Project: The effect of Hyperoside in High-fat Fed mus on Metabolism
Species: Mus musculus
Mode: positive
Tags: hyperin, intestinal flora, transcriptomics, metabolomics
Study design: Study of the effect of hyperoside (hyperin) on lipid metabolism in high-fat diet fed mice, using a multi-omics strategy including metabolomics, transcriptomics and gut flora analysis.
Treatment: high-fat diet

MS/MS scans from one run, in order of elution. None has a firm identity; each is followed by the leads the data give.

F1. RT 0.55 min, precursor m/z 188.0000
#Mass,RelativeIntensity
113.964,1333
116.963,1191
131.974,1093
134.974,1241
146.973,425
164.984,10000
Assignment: Reads as inorganic or metal-containing ion. (p = 0.80)

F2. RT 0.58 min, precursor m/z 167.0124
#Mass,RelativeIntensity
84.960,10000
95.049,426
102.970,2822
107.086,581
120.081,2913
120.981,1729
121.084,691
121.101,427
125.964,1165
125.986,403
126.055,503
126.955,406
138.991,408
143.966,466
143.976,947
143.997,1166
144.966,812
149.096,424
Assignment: Not annotated.

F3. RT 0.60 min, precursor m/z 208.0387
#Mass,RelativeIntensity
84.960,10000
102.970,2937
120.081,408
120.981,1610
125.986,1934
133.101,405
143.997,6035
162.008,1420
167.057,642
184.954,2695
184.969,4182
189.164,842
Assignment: Probably not a sample metabolite as such: calcium adduct ion, CaC7H10N3O2+. (p = 0.66)

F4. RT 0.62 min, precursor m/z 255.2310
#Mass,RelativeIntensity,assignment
55.055,2285,C4H7+
57.071,8179,C4H9+
69.070,6655,C5H9+
71.086,5762,C5H11+
81.070,4519,C6H9+
83.086,7153,C6H11+
85.102,2296,C6H13+
95.086,5166,C7H11+
97.102,5732,C7H13+
107.086,2534,C8H11+
109.101,3293,C8H13+
121.101,3462,C9H13+
123.117,2576,C9H15+
135.116,3801,C10H15+
141.000,8271,
149.132,2910,
158.027,10000,
219.211,2915,C16H27+
Assignment: Composition C16H31O2+; not identified further. (p = 1.00)

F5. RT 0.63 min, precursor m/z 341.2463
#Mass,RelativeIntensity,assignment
81.070,972,C6H9+
83.086,418,C6H11+
95.086,575,C7H11+
105.070,525,C8H9+
107.086,1533,C8H11+
145.101,591,C11H13+
147.116,897,C11H15+
157.101,509,C12H13+
159.117,1342,C12H15+
161.133,1017,C12H17+
187.148,542,C14H19+
199.147,512,C15H19+
213.163,1453,C16H21+
254.202,2369,C19H26+•
281.225,1973,
295.243,404,C22H31+
323.237,3628,C23H31O+
341.247,10000,C23H33O2+ precursor
Assignment: C23H33O2+; most likely C23H36O4 as [M+H-2H2O]+. No structure assigned. (p = 0.84).
Candidates for C23H36O4 [M+H-2H2O]+, with the chance of each: CC(CC(=O)O)C1CCC2C3C=CC4CC(O)CCC4(C)C3CC(O)C12C: 0.16 | CC(CC(=O)O)C1C=CC2C3C(O)CC4CC(O)CCC4(C)C3CCC12C (in silico): 0.14 | other: 0.70

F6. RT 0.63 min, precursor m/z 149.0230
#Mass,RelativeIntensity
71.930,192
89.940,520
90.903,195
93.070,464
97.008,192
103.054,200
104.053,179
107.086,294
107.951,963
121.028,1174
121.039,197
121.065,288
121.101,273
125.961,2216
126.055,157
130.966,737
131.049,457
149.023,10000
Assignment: Reads as inorganic or metal-containing ion. (p = 0.80)

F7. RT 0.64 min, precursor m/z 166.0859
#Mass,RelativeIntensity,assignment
84.960,1699,
102.971,536,
108.045,500,C6H6NO+
120.081,10000,C8H10N+ phenylalanine immonium
142.967,1851,
166.086,1599,C9H12NO2+ precursor
Assignment: [M+H]+ of C9H11NO2, probably Phenylalanine, NC(Cc1ccccc1)C(=O)O. Likely class: Carboxylic acids and derivatives. (p = 0.87).
Candidates for C9H11NO2 [M+H]+, with the chance of each: Phenylalanine, NC(Cc1ccccc1)C(=O)O: 0.87 | other: 0.13

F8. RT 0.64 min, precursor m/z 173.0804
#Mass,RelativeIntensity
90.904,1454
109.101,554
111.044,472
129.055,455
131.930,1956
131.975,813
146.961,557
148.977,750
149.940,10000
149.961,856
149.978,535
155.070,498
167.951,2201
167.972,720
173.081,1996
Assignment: Composition C8H13O4+; not identified further. May be an in-source fragment. Much of the strong signal is not assigned to this ion.

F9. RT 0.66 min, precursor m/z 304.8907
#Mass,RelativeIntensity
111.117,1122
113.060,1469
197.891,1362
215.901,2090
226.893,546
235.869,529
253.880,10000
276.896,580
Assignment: Reads as inorganic or metal-containing ion. (p = 0.80)

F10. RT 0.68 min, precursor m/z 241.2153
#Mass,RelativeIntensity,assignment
57.071,5322,C4H9+
67.055,3486,C5H7+
69.070,5903,C5H9+
71.086,2502,C5H11+
81.070,5303,C6H9+
83.086,5361,C6H11+
95.086,4802,C7H11+
97.065,2336,C6H9O+
97.102,3838,C7H13+
109.101,4177,C8H13+
121.101,3210,C9H13+
123.117,3003,C9H15+
131.974,2355,
135.117,2715,
159.969,3960,
177.979,10000,
205.195,2489,C15H25+
241.215,6235,C15H29O2+ precursor
Assignment: Composition C15H29O2+; not identified further. (p = 0.99)

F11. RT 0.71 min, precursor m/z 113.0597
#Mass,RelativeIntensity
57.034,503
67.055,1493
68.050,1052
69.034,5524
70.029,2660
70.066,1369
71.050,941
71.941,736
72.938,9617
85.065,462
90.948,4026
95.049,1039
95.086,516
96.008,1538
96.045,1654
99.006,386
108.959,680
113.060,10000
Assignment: Neutral losses: H2O to 95.049, CH2O2 to 67.055. Fragments with one fitting formula: 95.049 C6H7O+.

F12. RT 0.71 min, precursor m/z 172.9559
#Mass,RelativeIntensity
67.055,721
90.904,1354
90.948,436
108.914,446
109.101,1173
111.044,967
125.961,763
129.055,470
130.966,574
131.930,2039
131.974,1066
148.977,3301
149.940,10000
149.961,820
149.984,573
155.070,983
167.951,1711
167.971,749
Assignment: Reads as inorganic or metal-containing ion. (p = 0.80)

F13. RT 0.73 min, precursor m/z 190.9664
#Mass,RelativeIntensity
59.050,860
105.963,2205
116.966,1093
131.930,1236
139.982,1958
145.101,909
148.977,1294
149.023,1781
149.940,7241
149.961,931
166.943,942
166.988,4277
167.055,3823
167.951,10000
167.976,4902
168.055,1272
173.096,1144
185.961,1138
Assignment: Neutral losses: C2H2O3 to 116.966.

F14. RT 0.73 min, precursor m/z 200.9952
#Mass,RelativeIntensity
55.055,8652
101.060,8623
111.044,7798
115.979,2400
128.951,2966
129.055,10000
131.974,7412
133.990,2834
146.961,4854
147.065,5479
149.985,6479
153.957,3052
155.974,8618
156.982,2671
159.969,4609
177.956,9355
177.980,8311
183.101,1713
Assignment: Reads as inorganic or metal-containing ion. (p = 0.80)

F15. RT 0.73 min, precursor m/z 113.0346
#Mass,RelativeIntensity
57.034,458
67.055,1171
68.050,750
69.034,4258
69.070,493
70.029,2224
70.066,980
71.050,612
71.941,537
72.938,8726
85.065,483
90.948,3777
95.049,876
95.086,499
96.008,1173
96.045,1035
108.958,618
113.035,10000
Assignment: C4H5N2O2+; most likely C4H4N2O2 as [M+H]+. No structure assigned.

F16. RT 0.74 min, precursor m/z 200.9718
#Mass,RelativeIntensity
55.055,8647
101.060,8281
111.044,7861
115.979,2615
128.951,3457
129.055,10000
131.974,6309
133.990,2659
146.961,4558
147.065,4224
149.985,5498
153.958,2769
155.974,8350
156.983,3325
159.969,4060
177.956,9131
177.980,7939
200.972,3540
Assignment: Neutral losses: CO2 to 156.983.

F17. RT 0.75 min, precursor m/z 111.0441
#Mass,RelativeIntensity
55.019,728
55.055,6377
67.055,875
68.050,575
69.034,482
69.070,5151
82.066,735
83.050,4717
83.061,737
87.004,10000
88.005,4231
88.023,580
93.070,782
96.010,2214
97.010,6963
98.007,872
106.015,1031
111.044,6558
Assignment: Best ion formula, uncertain: C6H7O2+. This spectrum alone may not be enough to confirm it. Much of the strong signal is not assigned to this ion.

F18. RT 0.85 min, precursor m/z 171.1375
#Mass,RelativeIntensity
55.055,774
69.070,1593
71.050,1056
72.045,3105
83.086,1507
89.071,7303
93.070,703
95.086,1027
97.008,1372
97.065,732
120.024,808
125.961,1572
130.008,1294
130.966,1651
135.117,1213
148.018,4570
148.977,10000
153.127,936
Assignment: C10H19O2+; most likely C10H18O2 as [M+H]+. No structure assigned. Much of the strong signal is not assigned to this ion.

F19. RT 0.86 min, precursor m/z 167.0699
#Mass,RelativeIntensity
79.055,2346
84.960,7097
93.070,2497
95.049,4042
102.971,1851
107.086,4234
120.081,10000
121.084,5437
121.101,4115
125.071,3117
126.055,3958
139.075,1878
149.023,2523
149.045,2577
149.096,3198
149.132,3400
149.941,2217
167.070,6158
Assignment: Neutral losses: CO to 139.075, C2H2O3 to 93.070. Fragments with one fitting formula: 126.055 C6H8NO2+, 125.071 C6H9N2O+, 107.086 C8H11+, 95.049 C6H7O+, 93.070 C7H9+.

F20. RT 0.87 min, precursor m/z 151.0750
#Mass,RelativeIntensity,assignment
67.055,2379,C5H7+
81.070,4294,C6H9+
89.060,10000,
91.054,2490,C7H7+
92.901,1947,
93.070,4170,C7H9+
95.049,3000,C6H7O+
95.086,5195,C7H11+
105.070,5347,C8H9+
107.086,4482,C8H11+
109.065,2527,C7H9O+
109.101,3130,
123.044,2505,C7H7O2+
123.080,4236,C8H11O+
128.019,5923,
133.101,3335,
146.030,3054,
151.075,8911,C9H11O2+ precursor
Assignment: Composition C9H11O2+; not identified further. (p = 1.00)

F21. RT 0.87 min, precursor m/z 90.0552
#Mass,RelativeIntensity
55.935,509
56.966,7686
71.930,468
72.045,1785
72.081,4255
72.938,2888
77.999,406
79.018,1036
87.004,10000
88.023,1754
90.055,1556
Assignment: Neutral losses: H2O to 72.045.

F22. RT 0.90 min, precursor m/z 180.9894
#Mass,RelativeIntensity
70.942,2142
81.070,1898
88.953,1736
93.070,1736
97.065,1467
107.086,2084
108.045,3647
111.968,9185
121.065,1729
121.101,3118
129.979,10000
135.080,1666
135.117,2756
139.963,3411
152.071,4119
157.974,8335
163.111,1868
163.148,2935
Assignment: Not annotated.

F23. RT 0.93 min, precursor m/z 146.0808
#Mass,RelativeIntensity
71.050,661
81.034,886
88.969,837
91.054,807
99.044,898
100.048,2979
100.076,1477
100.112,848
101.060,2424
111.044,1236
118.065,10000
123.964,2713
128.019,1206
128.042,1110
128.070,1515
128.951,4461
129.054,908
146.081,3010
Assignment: C6H12NO3+; most likely C6H11NO3 as [M+H]+. No structure assigned. Much of the strong signal is not assigned to this ion.

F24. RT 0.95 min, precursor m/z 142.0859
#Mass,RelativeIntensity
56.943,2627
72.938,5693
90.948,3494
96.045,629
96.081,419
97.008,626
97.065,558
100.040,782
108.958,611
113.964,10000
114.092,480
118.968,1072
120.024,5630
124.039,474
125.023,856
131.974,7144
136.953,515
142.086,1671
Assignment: Best ion formula, uncertain: C7H12NO2+. Much of the strong signal is not assigned to this ion.

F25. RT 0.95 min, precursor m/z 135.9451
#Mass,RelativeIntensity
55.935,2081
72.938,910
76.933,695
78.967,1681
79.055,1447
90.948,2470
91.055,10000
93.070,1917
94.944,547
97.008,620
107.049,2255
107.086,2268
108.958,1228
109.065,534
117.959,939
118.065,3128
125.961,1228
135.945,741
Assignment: No annotation.
